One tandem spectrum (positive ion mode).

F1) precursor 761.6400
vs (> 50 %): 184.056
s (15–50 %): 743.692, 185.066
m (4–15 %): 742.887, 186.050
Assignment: Tentative composition C43H88N2O6P+. The selected precursor is its M+2 isotope peak. tR 1318 s.

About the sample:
Acquired on: LTQ Velos ETD
Method: LC-MS/MS lipidomics positive mode
Run type: pooled QC
Dataset: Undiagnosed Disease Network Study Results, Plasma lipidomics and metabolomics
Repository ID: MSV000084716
